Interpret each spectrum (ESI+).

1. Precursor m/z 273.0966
(181.049, 100.00)[C9H9O4+ loss of C3H8O3] (123.044, 46.24)[C7H7O2+ loss of C5H10O5] (107.049, 28.69)[C7H7O+ loss of C5H10O6] (147.043, 15.98)[C9H7O2+ loss of C3H10O5] (137.059, 13.90)[C8H9O2+ loss of C4H8O5] (255.066, 8.44)
(243.064, 6.08) (139.039, 5.69)[C7H7O3+ loss of C5H10O4] (135.044, 5.48)[C8H7O2+ loss of C4H10O5] (214.917, 4.84) (229.050, 4.66) (245.889, 4.28)
(215.163, 4.26) (232.271, 4.22)
Call: Best ion formula, uncertain: C12H17O7+. tR 7.4 min.
Structure candidates for C12H16O7 [M+H]+, most likely first: COC(=O)C1C2CCC(COC(C)=O)(O2)C1C(=O)O 0.05; COc1cc(C(=O)C(O)C(O)CO)cc(OC)c1O 0.05; not listed 0.90

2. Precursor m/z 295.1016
(157.049, 100.00)[C7H9O4+ loss of C4H10O5] (115.039, 26.81)[C5H7O3+ loss of C6H12O6] (129.018, 18.37)[C5H5O4+ loss of C6H14O5] (97.028, 14.50)[C5H5O2+ loss of C6H14O7] (69.033, 13.09)[C4H5O+] (206.002, 10.94)
(158.053, 10.92) (149.023, 6.30)[C8H5O3+ loss of C3H14O6] (85.028, 5.52)[C4H5O2+] (107.049, 4.14)[C7H7O+ loss of C4H12O8] (133.050, 3.71) (181.076, 3.36)
(249.992, 3.34) (87.044, 3.31)
Call: Best ion formula, uncertain: C11H19O9+. tR 7.0 min.

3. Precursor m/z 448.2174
(105.070, 100.00)[C8H9+] (85.028, 83.84)[C4H5O2+] (71.049, 64.84)[C4H7O+] (129.054, 29.42)[C6H9O3+] (83.049, 12.60)[C5H7O+] (149.023, 6.08)[C8H5O3+]
(159.080, 5.52)[C11H11O+] (167.070, 5.19)[C9H11O3+] (57.034, 5.06)[C3H5O+] (119.086, 4.85)[C9H11+] (111.043, 4.67)[C6H7O2+] (378.102, 3.51)
(171.082, 2.95) (99.044, 2.75)
Call: Tentatively CC1OC(OC2C(O)C(CO)OC(OCCc3ccccc3)C2O)C(O)C(O)C1O or a related isomer (C20H30O10, [M+NH4]+). Likely class: Organooxygen compounds. tR 7.8 min.

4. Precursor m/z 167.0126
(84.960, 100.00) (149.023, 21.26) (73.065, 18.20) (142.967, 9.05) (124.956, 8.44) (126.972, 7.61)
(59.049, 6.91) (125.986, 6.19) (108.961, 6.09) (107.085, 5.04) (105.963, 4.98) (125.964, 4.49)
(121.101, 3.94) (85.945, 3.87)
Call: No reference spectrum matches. Formula: undetermined. Fragments with one fitting formula: 59.049 C3H7O+. tR 7.6 min.

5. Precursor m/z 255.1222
(107.049, 100.00)[C7H7O+ loss of C6H12O4] (133.065, 27.47)[C9H9O+ loss of C4H10O4] (163.075, 16.59)[C10H11O2+ loss of C3H8O3] (213.922, 15.86) (105.034, 8.86)[C7H5O+ loss of C6H14O4] (159.080, 8.19)[C11H11O+ loss of C2H8O4]
(214.217, 8.13) (195.913, 7.58) (71.049, 7.29)[C4H7O+ loss of C9H12O4] (147.081, 5.48)[C10H11O+ loss of C3H8O4] (113.964, 5.47) (173.096, 5.27)[C12H13O+ loss of CH6O4]
(177.091, 5.10)[C11H13O2+ loss of C2H6O3] (123.044, 4.35)[C7H7O2+ loss of C6H12O3]
Call: Best ion formula, uncertain: C13H19O5+. tR 7.8 min.
Structure candidates for C13H18O5 [M+H]+, most likely first: 2-[2-(4-hydroxyphenyl)ethyl]oxane-3,4,5-triol, Oc1ccc(CCC2OCC(O)C(O)C2O)cc1 0.14; not listed 0.86

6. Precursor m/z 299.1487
(149.060, 100.00)[C9H9O2+ loss of C6H14O4] (121.065, 74.02)[C8H9O+ loss of C7H14O5] (203.069, 53.08)[C12H11O3+ loss of C3H12O3] (150.040, 52.98) (187.075, 35.23)[C12H11O2+ loss of C3H12O4] (107.049, 28.32)[C7H7O+ loss of C8H16O5]
(104.034, 14.42) (69.033, 14.06)[C4H5O+] (131.049, 12.71)[C9H7O+ loss of C6H16O5] (245.117, 11.94)[C15H17O3+ loss of 3 H2O] (60.044, 11.43) (145.065, 11.36)[C10H9O+ loss of C5H14O5]
(81.033, 11.30)[C5H5O+] (167.070, 11.13)[C9H11O3+ loss of C6H12O3]
Call: Best ion formula, uncertain: C15H23O6+. tR 7.0 min.

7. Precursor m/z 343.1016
(181.049, 100.00)[C9H9O4+ loss of C6H10O5] (163.075, 20.09)[C10H11O2+ loss of C5H8O7] (105.034, 16.77)[C7H5O+] (75.026, 15.20) (140.046, 9.58) (182.053, 4.37)
(101.023, 3.93) (81.033, 3.42) (123.045, 3.17) (155.070, 3.06) (278.849, 2.69) (233.039, 2.60)
(117.073, 2.52) (229.953, 2.36)
Call: Best ion formula, uncertain: C15H19O9+. tR 6.4 min.

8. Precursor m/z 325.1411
(191.081, 100.00)[C10H11N2O2+ loss of C5H10O4] (163.075, 83.20)[C10H11O2+ loss of C5H10N2O4] (307.129, 14.43)[C15H19N2O5+ loss of H2O] (145.065, 12.26)[C10H9O+ loss of C5H12N2O5] (81.033, 11.86)[C5H5O+] (149.023, 5.40)[C8H5O3+ loss of C7H16N2O3]
(69.033, 4.85)[C4H5O+] (192.084, 3.97) (175.087, 3.96) (107.049, 3.15) (164.078, 2.97) (71.049, 2.86)
(325.141, 2.81)[precursor] (311.345, 2.79)
Call: Best ion formula, uncertain: C15H21N2O6+. This scan alone may not settle the call. tR 7.6 min.

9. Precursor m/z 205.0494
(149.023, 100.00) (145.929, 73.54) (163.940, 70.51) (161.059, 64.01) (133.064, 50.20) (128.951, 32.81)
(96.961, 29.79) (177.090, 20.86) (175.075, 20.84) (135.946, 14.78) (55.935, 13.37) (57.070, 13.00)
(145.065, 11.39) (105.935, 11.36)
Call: Best ion formula, uncertain: C11H9O4+. Much of the strong signal is not assigned to this ion. tR 7.1 min.

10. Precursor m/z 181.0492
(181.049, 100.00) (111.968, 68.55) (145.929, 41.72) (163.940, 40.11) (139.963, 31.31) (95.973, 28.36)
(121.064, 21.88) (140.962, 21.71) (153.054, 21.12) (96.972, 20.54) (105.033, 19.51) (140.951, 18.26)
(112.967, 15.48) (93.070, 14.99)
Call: Ion formula C9H9O4+; adduct and structure open. This scan alone may not settle the call. tR 6.4 min.

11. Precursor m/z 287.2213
(69.070, 100.00)[C5H9+] (119.085, 55.22)[C9H11+ loss of C7H20O4] (111.117, 42.87)[C8H15+ loss of C8H16O4] (107.049, 35.57)[C7H7O+ loss of C9H24O3] (225.076, 31.59) (135.080, 10.05)[C9H11O+ loss of C7H20O3]
(253.072, 8.30) (124.999, 8.00) (62.999, 7.56) (98.984, 6.98) (147.045, 6.86) (91.053, 6.02)[C7H7+ loss of C9H24O4]
(55.054, 5.47)[C4H7+]
Call: [M+H]+ of C16H30O4, probably 2,2,4-Trimethyl-1,3-pentadienol diisobutyrate, CC(C)C(=O)OCC(C)(C)C(OC(=O)C(C)C)C(C)C. tR 6.5 min.
Structure candidates for C16H30O4 [M+H]+, most likely first: 2,2,4-Trimethyl-1,3-pentadienol diisobutyrate, CC(C)C(=O)OCC(C)(C)C(OC(=O)C(C)C)C(C)C 0.78; not listed 0.22

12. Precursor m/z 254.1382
(71.049, 100.00)[C4H7O+ loss of C9H13NO3] (99.044, 31.23)[C5H7O2+ loss of C8H13NO2] (213.923, 18.44) (219.101, 17.79)[C13H15O3+ loss of H2O + NH3] (195.912, 9.61) (107.049, 9.40)[C7H7O+ loss of C6H13NO3]
(123.044, 5.68)[C7H7O2+ loss of C6H13NO2] (113.963, 5.25) (209.036, 4.69) (159.081, 3.92)
Call: Best ion formula, uncertain: C13H20NO4+. tR 7.2 min.

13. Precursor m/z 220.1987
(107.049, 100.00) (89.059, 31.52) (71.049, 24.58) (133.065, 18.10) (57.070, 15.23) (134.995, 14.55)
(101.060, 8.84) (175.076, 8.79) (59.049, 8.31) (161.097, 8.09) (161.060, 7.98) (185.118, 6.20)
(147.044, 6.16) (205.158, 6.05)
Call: Best ion formula, uncertain: C12H27O3+. What was isolated is the M+1 isotope of that ion. tR 7.4 min.

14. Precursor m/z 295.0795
(157.049, 100.00)[C7H9O4+ loss of C7H6O3] (115.039, 22.57)[C5H7O3+ loss of C9H8O4] (129.018, 17.00)[C5H5O4+ loss of C9H10O3] (158.053, 14.51) (211.060, 6.20)[C10H11O5+ loss of C4H4O2] (149.023, 6.08)[C8H5O3+ loss of C6H10O4]
(181.050, 4.65)[C9H9O4+ loss of C5H6O3] (111.008, 4.07)[C5H3O3+ loss of C9H12O4] (241.256, 3.39) (133.049, 3.37) (130.022, 2.95) (248.752, 2.93)
(259.855, 2.60) (69.034, 2.51)
Call: Best ion formula, uncertain: C14H15O7+. tR 7.5 min.

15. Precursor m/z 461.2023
(149.059, 100.00)[C9H9O2+] (107.049, 92.19)[C7H7O+] (97.028, 49.71)[C5H5O2+] (203.070, 46.85)[C12H11O3+] (69.033, 45.43)[C4H5O+] (341.018, 30.91)
(115.039, 17.59)[C5H7O3+] (245.117, 16.99)[C15H17O3+] (87.044, 16.83)[C4H7O2+] (73.047, 15.80) (131.049, 12.98)[C9H7O+] (173.096, 12.34)[C12H13O+]
(149.096, 11.22)[C10H13O+] (85.028, 10.86)[C4H5O2+]
Call: Tentatively CC(CCc1ccc(O)cc1)OC1OC(COC2OCC(O)(CO)C2O)C(O)C(O)C1O or a related isomer (C21H32O11, [M+H]+). Likely class: Fatty Acyls. tR 7.0 min.

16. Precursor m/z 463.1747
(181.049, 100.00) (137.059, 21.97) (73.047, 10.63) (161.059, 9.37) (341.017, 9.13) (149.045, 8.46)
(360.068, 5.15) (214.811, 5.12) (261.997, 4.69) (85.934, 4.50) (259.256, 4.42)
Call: Reads as metal adduct ion. tR 7.9 min.

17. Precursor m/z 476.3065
(89.060, 100.00)[C4H9O2+ from *CCOCCO] (133.086, 48.56)[C6H13O3+ from *CCOCCOCCO] (107.049, 31.62)[C7H7O+] (149.059, 25.63)[C9H9O2+] (69.034, 22.86)[C4H5O+] (97.028, 22.55)[C5H5O2+]
(87.044, 19.30)[C4H7O2+] (115.039, 17.87)[C5H7O3+] (85.028, 9.06)[C4H5O2+] (177.112, 6.71)[C8H17O4+ from *CCOCCOCCOCCO] (133.050, 3.42) (218.173, 2.53)
(150.076, 2.51) (221.084, 2.21)
Call: [M+NH4]+ of C20H42O11, probably decaethylene glycol, OCCOCCOCCOCCOCCOCCOCCOCCOCCOCCO. Likely class: Organooxygen compounds. tR 7.2 min.
Structure candidates for C20H42O11 [M+NH4]+, most likely first: decaethylene glycol, OCCOCCOCCOCCOCCOCCOCCOCCOCCOCCO 0.83; not listed 0.17

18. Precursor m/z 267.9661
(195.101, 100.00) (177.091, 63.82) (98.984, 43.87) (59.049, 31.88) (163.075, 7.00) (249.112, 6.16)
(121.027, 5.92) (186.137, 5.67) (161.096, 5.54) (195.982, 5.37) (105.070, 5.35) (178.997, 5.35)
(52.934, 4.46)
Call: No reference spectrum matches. Formula: undetermined. Fragments with one fitting formula: 59.049 C3H7O+. tR 7.8 min.

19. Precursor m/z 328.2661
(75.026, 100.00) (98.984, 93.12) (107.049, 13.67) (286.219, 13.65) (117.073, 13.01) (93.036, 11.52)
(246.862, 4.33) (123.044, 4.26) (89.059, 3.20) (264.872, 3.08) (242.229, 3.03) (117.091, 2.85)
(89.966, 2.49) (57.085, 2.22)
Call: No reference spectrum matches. Formula: undetermined. Mass differences fit C3H6 to 286.219. Fragments with one fitting formula: 107.049 C7H7O+. tR 7.2 min.

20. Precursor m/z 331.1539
(91.054, 100.00)[C7H7+] (98.984, 54.79) (149.023, 44.04)[C8H5O3+ loss of C11H18O2] (149.059, 40.48)[C9H9O2+ loss of C10H14O3] (92.058, 11.54) (107.049, 10.74)[C7H7O+]
(137.060, 9.81)[C8H9O2+ loss of C11H14O3] (258.090, 8.29) (69.033, 8.23)[C4H5O+] (241.087, 7.54)[C15H13O3+ loss of C4H10O2] (181.050, 6.84)[C9H9O4+ loss of C10H14O] (144.134, 6.29)
(75.026, 5.59) (116.147, 5.52)
Call: C19H23O5+; most likely C19H22O5 as [M+H]+. No structure assigned. tR 7.9 min.

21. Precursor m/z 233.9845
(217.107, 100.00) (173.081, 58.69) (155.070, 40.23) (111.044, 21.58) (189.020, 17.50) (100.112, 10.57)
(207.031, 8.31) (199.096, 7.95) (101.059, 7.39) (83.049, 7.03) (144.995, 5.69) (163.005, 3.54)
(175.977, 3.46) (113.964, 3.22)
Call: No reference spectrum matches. Formula: undetermined. tR 7.5 min.

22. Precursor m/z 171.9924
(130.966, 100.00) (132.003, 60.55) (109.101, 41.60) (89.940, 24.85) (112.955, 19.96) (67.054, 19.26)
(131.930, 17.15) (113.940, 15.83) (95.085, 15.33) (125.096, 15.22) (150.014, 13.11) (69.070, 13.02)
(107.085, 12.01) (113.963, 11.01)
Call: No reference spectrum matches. Formula: undetermined. tR 7.4 min.

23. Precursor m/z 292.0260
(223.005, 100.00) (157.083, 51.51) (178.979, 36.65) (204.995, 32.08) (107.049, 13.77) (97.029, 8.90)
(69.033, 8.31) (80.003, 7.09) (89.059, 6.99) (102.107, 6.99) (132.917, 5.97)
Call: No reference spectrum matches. Formula: undetermined. Fragments with one fitting formula: 107.049 C7H7O+, 97.029 C5H5O2+, 89.059 C4H9O2+, 69.033 C4H5O+. tR 7.0 min.

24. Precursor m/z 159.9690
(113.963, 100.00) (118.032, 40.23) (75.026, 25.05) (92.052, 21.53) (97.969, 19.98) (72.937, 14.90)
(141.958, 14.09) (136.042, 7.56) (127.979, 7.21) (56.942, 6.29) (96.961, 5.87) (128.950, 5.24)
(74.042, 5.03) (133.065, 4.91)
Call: Reads as inorganic or metal-containing ion. tR 6.6 min.

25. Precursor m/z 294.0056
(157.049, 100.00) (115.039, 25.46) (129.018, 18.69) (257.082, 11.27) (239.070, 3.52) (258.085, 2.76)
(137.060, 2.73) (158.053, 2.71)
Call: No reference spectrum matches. Formula: undetermined. tR 7.9 min.

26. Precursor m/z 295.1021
(157.049, 100.00)[C7H9O4+ loss of C4H10O5] (115.039, 20.69)[C5H7O3+ loss of C6H12O6] (129.018, 15.77)[C5H5O4+ loss of C6H14O5] (158.052, 13.07) (258.083, 4.58) (97.028, 4.50)[C5H5O2+ loss of C6H14O7]
(149.024, 3.85) (69.033, 3.34) (249.075, 2.99) (133.049, 2.99) (139.003, 2.72) (87.044, 2.21)
(213.231, 2.00)
Call: Best ion formula, uncertain: C11H19O9+. tR 7.8 min.

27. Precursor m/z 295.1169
(157.049, 100.00)[C7H9O4+ loss of C8H10O2] (201.090, 37.70)[C13H13O2+ loss of C2H6O4] (115.039, 29.83)[C5H7O3+ loss of C10H12O3] (129.018, 25.05)[C5H5O4+ loss of C10H14O2] (158.053, 16.89) (69.033, 12.41)[C4H5O+]
(217.086, 7.27)[C13H13O3+ loss of C2H6O3] (231.102, 4.51)[C14H15O3+ loss of CH2O2 + H2O] (149.023, 4.48)[C8H5O3+ loss of C7H14O3] (97.028, 4.38)[C5H5O2+ loss of C10H14O4] (137.059, 4.31)[C8H9O2+ loss of C7H10O4] (133.050, 3.73)
(116.042, 3.31) (85.028, 2.86)
Call: C15H19O6+; most likely C15H18O6 as [M+H]+. No structure assigned. tR 7.2 min.

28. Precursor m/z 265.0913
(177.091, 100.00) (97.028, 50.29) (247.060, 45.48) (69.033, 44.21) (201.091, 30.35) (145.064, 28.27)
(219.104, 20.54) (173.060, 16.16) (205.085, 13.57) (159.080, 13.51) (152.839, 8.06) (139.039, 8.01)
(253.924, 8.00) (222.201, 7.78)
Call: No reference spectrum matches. Formula: undetermined. Fragments with one fitting formula: 69.033 C4H5O+. tR 7.2 min.

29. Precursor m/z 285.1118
(285.111, 100.00)[precursor] (163.075, 30.20)[C10H11O2+ loss of C7H6O2] (123.044, 24.63)[C7H7O2+ loss of C10H10O2] (98.984, 16.83) (162.068, 9.62)[C10H10O2+•] (161.096, 9.31)[C11H13O+ loss of C6H4O3]
(175.075, 8.93)[C11H11O2+ loss of C6H6O2] (160.977, 8.42) (133.065, 8.29)[C9H9O+ loss of C8H8O3] (63.000, 8.20) (137.059, 6.23)[C8H9O2+ loss of C9H8O2] (147.080, 5.47)[C10H11O+ loss of C7H6O3]
(267.101, 5.40)[C17H15O3+ loss of H2O] (225.092, 5.29)
Call: C17H17O4+; most likely C17H16O4 as [M+H]+. No structure assigned. tR 7.8 min.
Structure candidates for C17H16O4 [M+H]+, most likely first: 2,2'-spirobi[3,4-dihydrochromene]-7,7'-diol, Oc1ccc2c(c1)OC1(CC2)CCc2ccc(O)cc2O1 0.10; Cc1cc2c(cc1O)CC1(O)COc3cc(O)ccc3C21 0.05; not listed 0.85

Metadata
Organisms in the study include: Aspergillaceae sp., Meruliaceae sp.
Mass spectrometer: Q Exactive Plus
Preparation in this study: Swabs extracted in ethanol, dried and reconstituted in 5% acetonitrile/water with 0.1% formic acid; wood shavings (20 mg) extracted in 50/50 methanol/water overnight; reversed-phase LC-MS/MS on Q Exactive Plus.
Material: unwetted wood shavings
Extract: 50/50 methanol/water
Data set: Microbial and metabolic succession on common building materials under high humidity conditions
